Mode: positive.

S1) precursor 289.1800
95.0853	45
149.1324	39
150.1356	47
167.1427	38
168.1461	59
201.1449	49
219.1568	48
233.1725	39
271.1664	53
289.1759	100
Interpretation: Low-mass fragments fit 167.1427 C11H19O+, 149.1324 C11H17+, 95.0853 C7H11+. tR 587 s.

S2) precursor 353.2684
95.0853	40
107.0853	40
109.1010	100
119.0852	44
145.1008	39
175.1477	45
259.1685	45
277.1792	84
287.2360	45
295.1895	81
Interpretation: C21H37O4+; most likely C21H36O4 as [M+H]+. No structure assigned. A better scan would help confirm this. tR 590 s.

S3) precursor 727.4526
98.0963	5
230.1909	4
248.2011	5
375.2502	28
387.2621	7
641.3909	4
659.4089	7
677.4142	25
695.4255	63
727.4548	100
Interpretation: Precursor loses CH4O to 695.4255. Low-mass fragments fit 98.0963 C6H12N+. tR 591 s.

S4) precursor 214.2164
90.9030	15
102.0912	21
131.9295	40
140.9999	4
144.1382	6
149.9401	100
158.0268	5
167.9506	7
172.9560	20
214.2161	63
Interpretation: Likely inorganic or metal-containing ion. tR 599 s.

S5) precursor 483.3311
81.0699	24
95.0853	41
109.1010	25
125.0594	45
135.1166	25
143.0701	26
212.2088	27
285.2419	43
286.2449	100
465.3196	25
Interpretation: Precursor loses H2O to 465.3196. Ion formula C27H47O7+; adduct and structure open. tR 602 s.

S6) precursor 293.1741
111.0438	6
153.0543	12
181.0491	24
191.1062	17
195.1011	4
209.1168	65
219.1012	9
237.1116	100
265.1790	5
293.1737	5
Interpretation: Precursor loses C4H8 to 237.1116. Fragments: 237.1116 C13H17O4+, 219.1012 C13H15O3+, 209.1168 C12H17O3+, 191.1062 C12H15O2+, 181.0491 C9H9O4+, 153.0543 C8H9O3+. C17H25O4+; most likely C17H24O4 as [M+H]+. No structure assigned. tR 609 s.

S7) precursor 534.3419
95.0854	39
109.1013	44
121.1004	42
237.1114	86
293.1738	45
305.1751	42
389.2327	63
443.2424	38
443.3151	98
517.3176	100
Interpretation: C30H48NO7+; most likely C30H44O7 as [M+NH4]+. No structure assigned. A better scan would help confirm this. tR 633 s.

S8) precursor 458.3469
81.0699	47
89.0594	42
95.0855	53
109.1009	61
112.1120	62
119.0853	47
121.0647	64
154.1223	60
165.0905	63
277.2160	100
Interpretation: Ion formula C25H48NO6+; adduct and structure open. A better scan would help confirm this. tR 634 s.

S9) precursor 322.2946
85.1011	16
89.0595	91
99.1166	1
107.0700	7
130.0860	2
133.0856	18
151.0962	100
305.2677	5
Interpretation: [M+NH4]+ of C17H36O4; a weak lead is 2-[2-(2-undecoxyethoxy)ethoxy]ethanol, CCCCCCCCCCCOCCOCCOCCO or something close to it. Likely class: Organooxygen compounds. tR 636 s.
Ranked candidates for C17H36O4 [M+NH4]+: 2-[2-(2-undecoxyethoxy)ethoxy]ethanol, CCCCCCCCCCCOCCOCCOCCO: 69% | 2-[2-[2-(9-methyldecoxy)ethoxy]ethoxy]ethanol, CC(C)CCCCCCCCOCCOCCOCCO: 7% | other: 24%

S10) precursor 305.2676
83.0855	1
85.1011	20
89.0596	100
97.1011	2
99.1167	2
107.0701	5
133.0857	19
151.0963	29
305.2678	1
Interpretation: Peaks explained: 151.0963 C6H15O4+, 85.1011 C6H13+. [M+H]+ of C17H36O4; probably 2-[2-(2-undecoxyethoxy)ethoxy]ethanol, CCCCCCCCCCCOCCOCCOCCO or a near isomer. Likely class: Organooxygen compounds. tR 638 s.
Ranked candidates for C17H36O4 [M+H]+: 2-[2-(2-undecoxyethoxy)ethoxy]ethanol, CCCCCCCCCCCOCCOCCOCCO: 71% | 2-[2-[2-(8-methyldecoxy)ethoxy]ethoxy]ethanol, CCC(C)CCCCCCCOCCOCCOCCO: 3% | other: 26%

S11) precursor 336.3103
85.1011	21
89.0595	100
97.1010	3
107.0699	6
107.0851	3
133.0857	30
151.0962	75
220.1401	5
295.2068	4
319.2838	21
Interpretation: Precursor loses NH3 to 319.2838. Peaks explained: 151.0962 C6H15O4+, 85.1011 C6H13+. [M+NH4]+ of C18H38O4; probably Triethylene Glycol Monododecyl Ether, CCCCCCCCCCCCOCCOCCOCCO or a near isomer. Likely class: Organooxygen compounds. tR 645 s.
Ranked candidates for C18H38O4 [M+NH4]+: Triethylene Glycol Monododecyl Ether, CCCCCCCCCCCCOCCOCCOCCO: 72% | 2-[2-[2-(10-methylundecoxy)ethoxy]ethoxy]ethanol, CC(C)CCCCCCCCCOCCOCCOCCO: 6% | 2-[2-[2-(3-methylundecoxy)ethoxy]ethoxy]ethanol, CCCCCCCCC(C)CCOCCOCCOCCO: 5% | 2-[2-[2-(9-methylundecoxy)ethoxy]ethoxy]ethanol, CCC(C)CCCCCCCCOCCOCCOCCO: 4% | 2-[2-[2-(5-methylundecoxy)ethoxy]ethoxy]ethanol, CCCCCCC(C)CCCCOCCOCCOCCO: 3% | other: 10%

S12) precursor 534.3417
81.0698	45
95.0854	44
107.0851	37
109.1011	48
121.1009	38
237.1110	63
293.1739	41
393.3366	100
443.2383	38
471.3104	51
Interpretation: Assigned ions: 471.3104 C29H43O5+, 393.3366 C25H45O3+, 237.1110 C13H17O4+, 109.1011 C8H13+, 95.0854 C7H11+, 81.0698 C6H9+. Tentative composition C30H48NO7+. tR 649 s.

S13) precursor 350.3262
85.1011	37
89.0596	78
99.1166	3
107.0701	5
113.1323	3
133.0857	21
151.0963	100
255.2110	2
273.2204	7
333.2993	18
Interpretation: Precursor loses NH3 to 333.2993. Peaks explained: 333.2993 C19H41O4+, 151.0963 C6H15O4+, 85.1011 C6H13+. [M+NH4]+ of C19H40O4; a weak lead is 2-[2-(2-tridecoxyethoxy)ethoxy]ethanol, CCCCCCCCCCCCCOCCOCCOCCO or something close to it. Likely class: Organooxygen compounds. tR 654 s.
Ranked candidates for C19H40O4 [M+NH4]+: 2-[2-(2-tridecoxyethoxy)ethoxy]ethanol, CCCCCCCCCCCCCOCCOCCOCCO: 57% | other: 43%

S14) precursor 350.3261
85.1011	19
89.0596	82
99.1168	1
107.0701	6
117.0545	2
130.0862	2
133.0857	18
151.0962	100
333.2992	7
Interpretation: Assigned ions: 333.2992 C19H41O4+, 151.0962 C6H15O4+, 85.1011 C6H13+. [M+NH4]+ of C19H40O4; a weak lead is 2-[2-(2-tridecoxyethoxy)ethoxy]ethanol, CCCCCCCCCCCCCOCCOCCOCCO or something close to it. Likely class: Organooxygen compounds. tR 660 s.
Ranked candidates for C19H40O4 [M+NH4]+: 2-[2-(2-tridecoxyethoxy)ethoxy]ethanol, CCCCCCCCCCCCCOCCOCCOCCO: 56% | 2-[2-[2-(11-methyldodecoxy)ethoxy]ethoxy]ethanol, CC(C)CCCCCCCCCCOCCOCCOCCO: 7% | other: 37%

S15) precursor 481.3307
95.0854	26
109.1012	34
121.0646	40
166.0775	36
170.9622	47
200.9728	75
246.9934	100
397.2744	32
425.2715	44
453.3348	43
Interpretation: Precursor loses CO to 453.3348. Tentative composition C31H45O4+. Another ion of the same compound would help confirm this. tR 664 s.

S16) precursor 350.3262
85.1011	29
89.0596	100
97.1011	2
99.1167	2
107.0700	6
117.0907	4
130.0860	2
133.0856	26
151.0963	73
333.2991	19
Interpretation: Precursor loses NH3 to 333.2991. Peaks explained: 333.2991 C19H41O4+, 151.0963 C6H15O4+, 107.0700 C4H11O3+, 85.1011 C6H13+. [M+NH4]+ of C19H40O4; a weak lead is 2-[2-(2-tridecoxyethoxy)ethoxy]ethanol, CCCCCCCCCCCCCOCCOCCOCCO or something close to it. Likely class: Organooxygen compounds. tR 666 s.
Ranked candidates for C19H40O4 [M+NH4]+: 2-[2-(2-tridecoxyethoxy)ethoxy]ethanol, CCCCCCCCCCCCCOCCOCCOCCO: 55% | 2-[2-[2-(11-methyldodecoxy)ethoxy]ethoxy]ethanol, CC(C)CCCCCCCCCCOCCOCCOCCO: 7% | other: 38%

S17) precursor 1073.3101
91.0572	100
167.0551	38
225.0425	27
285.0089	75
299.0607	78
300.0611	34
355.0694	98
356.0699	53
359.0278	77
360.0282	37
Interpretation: Likely siloxane background ion. tR 670 s.

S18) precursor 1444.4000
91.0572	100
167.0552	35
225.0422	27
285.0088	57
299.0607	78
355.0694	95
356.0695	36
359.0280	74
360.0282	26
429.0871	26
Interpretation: Likely siloxane background ion. tR 673 s.

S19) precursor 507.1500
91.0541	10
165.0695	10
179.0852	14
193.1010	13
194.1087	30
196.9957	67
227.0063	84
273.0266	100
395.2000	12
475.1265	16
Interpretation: Low-mass fragments fit 91.0541 C7H7+. tR 675 s.

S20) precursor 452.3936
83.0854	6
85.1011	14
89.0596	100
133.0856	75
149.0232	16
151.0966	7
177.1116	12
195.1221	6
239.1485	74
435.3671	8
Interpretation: Fragments: 239.1485 C10H23O6+, 85.1011 C6H13+. [M+NH4]+ of C24H50O6; probably CCCCCCCCCCCCCCOCCOCCOCCOCCOCCO or a near isomer. Likely class: Organooxygen compounds. tR 676 s.
Ranked candidates for C24H50O6 [M+NH4]+: CCCCCCCCCCCCCCOCCOCCOCCOCCOCCO: 73% | other: 27%

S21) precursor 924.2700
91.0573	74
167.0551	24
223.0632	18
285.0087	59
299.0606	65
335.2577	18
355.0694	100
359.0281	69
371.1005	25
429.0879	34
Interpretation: Likely siloxane background ion. tR 677 s.

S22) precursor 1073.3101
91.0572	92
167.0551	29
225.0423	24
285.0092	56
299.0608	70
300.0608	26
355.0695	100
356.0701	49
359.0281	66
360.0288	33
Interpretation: Likely siloxane background ion. tR 677 s.

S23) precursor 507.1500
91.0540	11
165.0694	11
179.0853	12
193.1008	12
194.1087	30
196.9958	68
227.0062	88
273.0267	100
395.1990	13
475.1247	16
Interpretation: Precursor loses CH4O to 475.1247. Low-mass fragments fit 91.0540 C7H7+. tR 681 s.

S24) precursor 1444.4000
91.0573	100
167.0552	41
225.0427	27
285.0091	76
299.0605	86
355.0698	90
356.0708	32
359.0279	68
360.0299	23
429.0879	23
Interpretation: Likely siloxane background ion. tR 684 s.

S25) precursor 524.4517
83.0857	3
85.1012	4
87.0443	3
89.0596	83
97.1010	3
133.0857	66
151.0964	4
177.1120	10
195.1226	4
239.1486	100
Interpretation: Fragments: 239.1486 C10H23O6+, 151.0964 C6H15O4+. C28H62NO7+; most likely C28H58O7 as [M+NH4]+. No structure assigned. tR 686 s.
Ranked candidates for C28H58O7 [M+NH4]+: CCCCCCCCCCCCCCCCOCCOCCOCCOCCOCCOCCO: 24% | CCCCCCCCCCCCCCCCC(O)COCCOCCOCCOCCOCCO (in silico): 3% | other: 73%

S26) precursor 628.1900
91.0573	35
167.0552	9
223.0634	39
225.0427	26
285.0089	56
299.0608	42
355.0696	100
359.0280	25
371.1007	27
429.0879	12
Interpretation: Likely siloxane background ion. tR 690 s.

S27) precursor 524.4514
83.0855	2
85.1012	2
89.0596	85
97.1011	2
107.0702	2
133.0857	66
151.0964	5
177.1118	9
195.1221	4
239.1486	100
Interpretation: Fragment formulas: 239.1486 C10H23O6+, 151.0964 C6H15O4+. C28H62NO7+; most likely C28H58O7 as [M+NH4]+. No structure assigned. tR 694 s.
Ranked candidates for C28H58O7 [M+NH4]+: CCCCCCCCCCCCCCCCOCCOCCOCCOCCOCCOCCO: 24% | CCCCCCCCCCCCCCCCC(O)COCCOCCOCCOCCOCCO (in silico): 3% | other: 73%

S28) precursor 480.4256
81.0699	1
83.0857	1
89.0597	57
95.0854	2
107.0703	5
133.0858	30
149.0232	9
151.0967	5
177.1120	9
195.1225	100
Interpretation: Peaks explained: 195.1225 C8H19O5+, 151.0967 C6H15O4+. Tentative composition C26H58NO6+. tR 696 s.
Ranked candidates for C26H54O6 [M+NH4]+: 2-[2-[2-[2-(2-hexadecoxyethoxy)ethoxy]ethoxy]ethoxy]ethanol, CCCCCCCCCCCCCCCCOCCOCCOCCOCCOCCO: 10% | other: 90%

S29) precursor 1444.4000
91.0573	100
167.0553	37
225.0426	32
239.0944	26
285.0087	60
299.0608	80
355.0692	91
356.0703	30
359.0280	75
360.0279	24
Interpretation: Likely siloxane background ion. tR 699 s.

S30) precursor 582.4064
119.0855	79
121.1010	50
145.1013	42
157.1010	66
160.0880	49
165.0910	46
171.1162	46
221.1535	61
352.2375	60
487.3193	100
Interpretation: Low-mass fragments fit 157.1010 C12H13+, 121.1010 C9H13+, 119.0855 C9H11+. tR 700 s.

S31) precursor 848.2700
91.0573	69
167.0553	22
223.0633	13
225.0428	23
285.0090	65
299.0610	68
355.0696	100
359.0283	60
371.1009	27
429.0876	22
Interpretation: Likely siloxane background ion. tR 702 s.

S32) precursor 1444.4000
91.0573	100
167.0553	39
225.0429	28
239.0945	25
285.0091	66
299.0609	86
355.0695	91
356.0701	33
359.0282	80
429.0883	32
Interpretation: Likely siloxane background ion. tR 705 s.

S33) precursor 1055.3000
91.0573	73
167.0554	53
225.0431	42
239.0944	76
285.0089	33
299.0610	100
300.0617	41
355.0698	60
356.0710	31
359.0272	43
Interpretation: Likely siloxane background ion. tR 705 s.

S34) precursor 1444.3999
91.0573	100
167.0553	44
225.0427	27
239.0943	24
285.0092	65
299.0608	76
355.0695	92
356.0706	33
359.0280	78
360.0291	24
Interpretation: Likely siloxane background ion. tR 709 s.
